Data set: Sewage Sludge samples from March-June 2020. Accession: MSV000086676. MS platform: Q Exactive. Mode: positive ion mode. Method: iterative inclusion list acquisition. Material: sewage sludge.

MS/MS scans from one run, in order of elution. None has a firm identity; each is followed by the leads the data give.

{"Spectrum": "F1", "PrecursorMz": 189.1233, "PrecursorCharge": "1+", "RtSec": 132, "mz_array": [51.9949, 56.0505, 72.0453, 74.0608, 75.9067, 82.0297, 82.0656, 84.0815, 85.0847, 86.0607, 87.0448, 88.0399, 98.0607, 100.0398, 102.0554, 104.0711, 126.0917, 127.0950, 128.0346, 128.0707, 130.0855, 131.0900, 132.0660, 144.0656, 144.1214, 146.0448, 154.0865, 172.0963], "intensity_array": [3, 32, 7, 10, 5, 4, 6, 36, 55, 16, 44, 5, 33, 81, 40, 15, 47, 100, 9, 37, 5, 9, 23, 76, 6, 33, 21, 14], "ann": ["", "C3H6N+", "C3H6NO+", "C3H8NO+", "", "", "C5H8N+", "C5H10N+", "", "C4H8NO+", "C4H7O2+", "C3H6NO2+", "C5H8NO+ (loss of C3H9NO2)", "C4H6NO2+ (loss of C4H11NO)", "C4H8NO2+ (loss of C4H9NO)", "C4H10NO2+ (loss of C4H7NO)", "C7H12NO+ (loss of CH5NO2)", "", "", "C6H10NO2+ (loss of C2H7NO)", "", "", "C5H10NO3+ (loss of C3H7N)", "C6H10NO3+ (loss of C2H7N)", "", "", "C8H12NO2+ (loss of H2O + NH3)", ""]}
Ion formula C8H17N2O3+; adduct and structure open.

{"Spectrum": "F2", "PrecursorMz": 261.1443, "RtSec": 133, "mz_array": [70.0295, 71.0136, 75.8864, 75.9060, 84.0815, 113.0349, 121.8774, 129.1026, 130.0865, 136.9969, 170.8258], "intensity_array": [5, 9, 5, 5, 22, 100, 5, 10, 9, 5, 6], "ann": ["C3H4NO+", "C3H3O2+", "", "", "C5H10N+", "C4H5N2O2+", "", "C6H13N2O+", "C6H12NO2+", "", ""]}
Likely formula C11H20N2O5 ([M+H]+, ion C11H21N2O5+). Likely class: Carboxylic acids and derivatives.
Chance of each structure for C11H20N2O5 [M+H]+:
  6-amino-2-(4-carboxybutanoylamino)hexanoic acid, NCCCCC(NC(=O)CCCC(=O)O)C(=O)O 0.36
  none of these 0.64

{"Spectrum": "F3", "PrecursorMz": 250.1284, "RtSec": 141, "mz_array": [57.0346, 70.0660, 72.0816, 84.0816, 86.0972, 87.0324, 92.1129, 110.0726, 110.8778, 118.0863, 131.0579, 150.0913, 168.1015, 186.1123, 204.1227, 214.1073, 232.1178, 250.1292], "intensity_array": [3, 4, 18, 10, 9, 5, 3, 5, 3, 3, 15, 5, 26, 96, 37, 60, 100, 9], "ann": ["", "C4H8N+", "C4H10N+", "C5H10N+", "C5H12N+", "", "", "", "", "", "", "C9H12NO+", "", "C9H16NO3+ (loss of CH2O2 + H2O)", "", "C10H16NO4+ (loss of 2 H2O)", "", "precursor"]}
Likely formula C10H19NO6 ([M+H]+, ion C10H20NO6+). Likely class: Carboxylic acids and derivatives.
Chance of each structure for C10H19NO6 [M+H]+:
  CC(C)C(NCC1(O)OCC(O)C1O)C(=O)O (in silico) 0.14
  CC(C)C(NCC(=O)C(O)C(O)CO)C(=O)O 0.13
  O=C(O)CCCCNCC1(O)OCC(O)C1O 0.04
  none of these 0.69

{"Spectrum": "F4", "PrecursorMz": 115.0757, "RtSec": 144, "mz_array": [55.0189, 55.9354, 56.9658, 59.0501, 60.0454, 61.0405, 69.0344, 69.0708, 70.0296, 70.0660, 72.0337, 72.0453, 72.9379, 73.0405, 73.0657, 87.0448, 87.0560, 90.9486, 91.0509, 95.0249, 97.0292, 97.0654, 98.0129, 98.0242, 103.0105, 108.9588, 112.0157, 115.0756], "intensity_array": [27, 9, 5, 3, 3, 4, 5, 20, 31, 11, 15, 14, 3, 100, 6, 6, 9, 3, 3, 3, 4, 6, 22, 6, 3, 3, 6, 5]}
Precursor loses CH2O2 to 69.0708. Fragments with one fitting formula: 97.0654 C6H9O+, 87.0560 C3H7N2O+, 87.0448 C4H7O2+. No confident formula. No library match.

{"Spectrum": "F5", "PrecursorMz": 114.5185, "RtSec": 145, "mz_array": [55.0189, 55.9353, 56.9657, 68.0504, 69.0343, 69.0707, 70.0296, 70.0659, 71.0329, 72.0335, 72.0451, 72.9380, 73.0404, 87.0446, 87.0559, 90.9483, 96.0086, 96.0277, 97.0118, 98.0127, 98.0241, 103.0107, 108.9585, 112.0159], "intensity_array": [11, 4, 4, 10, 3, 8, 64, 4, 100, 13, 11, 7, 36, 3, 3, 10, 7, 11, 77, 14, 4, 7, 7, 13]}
No confident formula. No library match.

{"Spectrum": "F6", "PrecursorMz": 137.0596, "PrecursorCharge": "1+", "RtSec": 147, "mz_array": [65.0394, 81.0706, 91.0549, 94.0406, 109.0651, 110.0355, 119.0494, 120.0447, 137.0597], "intensity_array": [3, 3, 69, 4, 6, 6, 48, 4, 100], "ann": ["", "C6H9+ (loss of C2O2)", "C7H7+ (loss of CH2O2)", "", "C7H9O+ (loss of CO)", "", "C8H7O+ (loss of H2O)", "", "precursor"]}
[M+H]+ of C8H8O2; best candidate, uncertain: Phenylacetic acid, O=C(O)Cc1ccccc1.
Chance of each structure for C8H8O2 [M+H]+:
  Phenylacetic acid, O=C(O)Cc1ccccc1 0.68
  2'-Hydroxyacetophenone, CC(=O)c1ccccc1O 0.05
  3,4-Dihydroxystyrene, C=Cc1ccc(O)c(O)c1 0.04
  none of these 0.23

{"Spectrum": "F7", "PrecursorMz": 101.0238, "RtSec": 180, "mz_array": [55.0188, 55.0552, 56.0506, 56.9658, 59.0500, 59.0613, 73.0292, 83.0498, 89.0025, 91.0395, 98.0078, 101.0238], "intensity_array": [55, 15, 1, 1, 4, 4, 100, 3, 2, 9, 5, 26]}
Precursor loses CO to 73.0292, CH2O2 to 55.0188. No confident formula. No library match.

{"Spectrum": "F8", "PrecursorMz": 276.1076, "PrecursorCharge": "1+", "RtSec": 183, "mz_array": [54.0633, 55.9941, 60.0452, 69.0345, 80.0499, 81.0345, 84.0451, 86.0968, 96.0449, 97.0291, 98.0609, 98.0662, 99.0445, 109.0289, 114.0554, 126.0551, 127.0392, 129.1016, 131.1062, 138.0549, 144.0655, 168.0654, 186.0759, 276.1084], "intensity_array": [1, 1, 2, 1, 1, 2, 13, 2, 7, 3, 9, 2, 1, 4, 2, 30, 2, 2, 1, 100, 25, 16, 12, 9], "ann": ["", "", "", "", "", "", "C4H6NO+", "", "C5H6NO+", "", "C5H8NO+", "", "", "C6H5O2+", "", "C6H8NO2+", "", "", "", "C7H8NO2+", "C6H10NO3+", "C8H10NO3+", "C8H12NO4+ (loss of C3H6O3)", "precursor"]}
Likely N-Acetylmuramic Acid, CC(=O)NC1C(O)OC(CO)C(O)C1OC(C)C(=O)O or a close isomer (C11H19NO8, [M+H-H2O]+). Likely class: Organooxygen compounds.
Chance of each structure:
  N-Acetylmuramic Acid, CC(=O)NC1C(O)OC(CO)C(O)C1OC(C)C(=O)O as [M+H-H2O]+ 0.46
  CC(O)=NC1C2OCC(O2)C(O)C1OC(C)C(=O)O as [M+H]+ 0.13
  none of these 0.41

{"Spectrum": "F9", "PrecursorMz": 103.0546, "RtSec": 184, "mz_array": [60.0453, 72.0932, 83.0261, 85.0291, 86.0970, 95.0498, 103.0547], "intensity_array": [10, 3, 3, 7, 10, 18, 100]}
No confident formula. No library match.

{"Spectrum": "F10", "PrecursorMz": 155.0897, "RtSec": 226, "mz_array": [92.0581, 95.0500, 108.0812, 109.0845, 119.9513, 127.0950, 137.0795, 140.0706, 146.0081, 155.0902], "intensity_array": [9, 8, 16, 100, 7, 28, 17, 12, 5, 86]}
Ion formula C8H12NO2+; adduct and structure open. The selected precursor is its M+1 isotope peak.

{"Spectrum": "F11", "PrecursorMz": 479.1869, "PrecursorCharge": "1+", "RtSec": 270, "mz_array": [60.0454, 81.0342, 84.0452, 96.0450, 98.0606, 109.0287, 126.0551, 127.0395, 138.0550, 144.0656, 168.0656, 170.8312, 186.0760, 203.1390, 204.0867, 276.1075, 479.1869], "intensity_array": [1, 1, 5, 6, 7, 2, 26, 2, 100, 25, 26, 1, 20, 1, 36, 2, 2], "ann": ["", "", "C4H6NO+", "C5H6NO+", "C5H8NO+", "", "C6H8NO2+", "", "C7H8NO2+", "C6H10NO3+", "C8H10NO3+", "", "C8H12NO4+", "", "C8H14NO5+", "", "precursor"]}
Likely (NAG)(NAM)-None, CC(=O)NC1C(OC2C(CO)OC(O)C(NC(C)=O)C2OC(C)C(=O)O)OC(CO)C(O)C1O or a close isomer (C19H32N2O13, [M+H-H2O]+). Likely class: Organooxygen compounds.
Chance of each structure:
  (NAG)(NAM)-None, CC(=O)NC1C(OC2C(CO)OC(O)C(NC(C)=O)C2OC(C)C(=O)O)OC(CO)C(O)C1O as [M+H-H2O]+ 0.48
  (NAG)(anNAM)-None, CC(=O)NC1C(OC2C3COC(O3)C(NC(C)=O)C2OC(C)C(=O)O)OC(CO)C(O)C1O as [M+H]+ 0.07
  beta-MurNAc-(1->4)-GlcpNAc, CC(=O)NC1C(O)OC(CO)C(OC2OC(CO)C(O)C(OC(C)C(=O)O)C2NC(C)=O)C1O as [M+H-H2O]+ 0.07
  CC(=O)NC1C(OC(=O)C(C)OC2C(O)C(CO)OC(O)C2NC(C)=O)OC(CO)C(O)C1O as [M+H-H2O]+ 0.03
  none of these 0.35

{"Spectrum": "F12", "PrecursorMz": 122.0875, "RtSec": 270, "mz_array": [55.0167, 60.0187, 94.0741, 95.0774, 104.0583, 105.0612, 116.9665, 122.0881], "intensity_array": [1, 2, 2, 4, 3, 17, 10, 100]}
Precursor loses NH3 to 105.0612, HCN to 95.0774. No confident formula. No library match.

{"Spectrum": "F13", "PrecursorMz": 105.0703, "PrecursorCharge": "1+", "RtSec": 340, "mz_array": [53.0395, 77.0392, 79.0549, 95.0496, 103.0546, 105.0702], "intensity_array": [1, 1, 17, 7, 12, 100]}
Ion formula C8H9+; adduct and structure open.

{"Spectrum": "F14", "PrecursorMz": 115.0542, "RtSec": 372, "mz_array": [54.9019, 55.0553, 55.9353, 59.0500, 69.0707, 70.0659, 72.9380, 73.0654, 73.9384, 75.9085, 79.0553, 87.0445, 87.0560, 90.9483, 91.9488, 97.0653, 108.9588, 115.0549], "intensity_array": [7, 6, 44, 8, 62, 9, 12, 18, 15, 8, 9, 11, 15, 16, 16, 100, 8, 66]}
Tentative composition C9H7+. This ion alone may not settle the call. Some main peaks are unassigned, so the spectrum may be mixed.

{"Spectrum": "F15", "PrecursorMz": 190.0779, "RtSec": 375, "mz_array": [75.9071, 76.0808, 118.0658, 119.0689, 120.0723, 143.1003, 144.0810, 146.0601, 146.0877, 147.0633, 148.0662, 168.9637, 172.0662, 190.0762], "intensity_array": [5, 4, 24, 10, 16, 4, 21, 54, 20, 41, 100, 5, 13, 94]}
Precursor loses CO2 to 146.0877. No confident formula. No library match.

{"Spectrum": "F16", "PrecursorMz": 245.1499, "RtSec": 386, "mz_array": [72.0815, 82.0016, 82.0659, 84.0820, 86.0972, 92.0122, 100.0765, 115.1275, 128.0708, 144.0811, 153.1381, 168.1210, 181.1336, 199.0877, 200.0808, 227.1389], "intensity_array": [10, 3, 30, 4, 7, 4, 5, 4, 6, 11, 19, 4, 100, 7, 4, 74], "ann": ["C4H10N+", "", "C5H8N+", "", "C5H12N+", "", "C5H10NO+", "", "C6H10NO2+", "C10H10N+", "", "", "C10H17N2O+ (loss of CH2O2 + H2O)", "", "", "C11H19N2O3+ (loss of H2O)"]}
Likely formula C11H20N2O4 ([M+H]+, ion C11H21N2O4+). Likely class: Carboxylic acids and derivatives.

{"Spectrum": "F17", "PrecursorMz": 231.1130, "RtSec": 390, "mz_array": [61.0169, 63.0517, 72.0817, 86.0971, 92.0118, 93.0026, 144.0806, 170.0963, 203.9678, 231.1127], "intensity_array": [5, 6, 73, 14, 7, 7, 7, 9, 7, 100], "ann": ["", "", "C4H10N+", "", "", "", "C10H10N+ (loss of C3H5NO2)", "C12H12N+ (loss of CH3NO2)", "", "precursor"]}
Likely formula C13H14N2O2 ([M+H]+, ion C13H15N2O2+).

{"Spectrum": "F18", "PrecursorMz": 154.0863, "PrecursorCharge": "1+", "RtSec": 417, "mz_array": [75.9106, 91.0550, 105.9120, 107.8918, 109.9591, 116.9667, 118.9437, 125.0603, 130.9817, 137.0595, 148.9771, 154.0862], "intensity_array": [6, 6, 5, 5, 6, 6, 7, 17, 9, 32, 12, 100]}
Ion formula C8H12NO2+; adduct and structure open.

{"Spectrum": "F19", "PrecursorMz": 336.1918, "PrecursorCharge": "1+", "RtSec": 442, "mz_array": [72.0817, 85.0741, 87.0326, 120.0811, 143.9332, 219.1493, 237.1233, 247.1447], "intensity_array": [44, 5, 6, 100, 7, 35, 10, 18], "ann": ["C4H10N+", "", "", "C8H10N+", "", "C13H19N2O+", "C12H17N2O3+ (loss of C5H9NO)", "C14H19N2O2+ (loss of C3H7NO2)"]}
Likely formula C17H25N3O4 ([M+H]+, ion C17H26N3O4+).
Chance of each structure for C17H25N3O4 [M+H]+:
  Phe-Val-Ala, CC(NC(=O)C(NC(=O)C(N)Cc1ccccc1)C(C)C)C(=O)O 0.30
  Val-Phe-Ala, CC(NC(=O)C(Cc1ccccc1)NC(=O)C(N)C(C)C)C(=O)O 0.09
  Val-Ala-Phe, CC(NC(=O)C(N)C(C)C)C(=O)NC(Cc1ccccc1)C(=O)O 0.04
  none of these 0.57
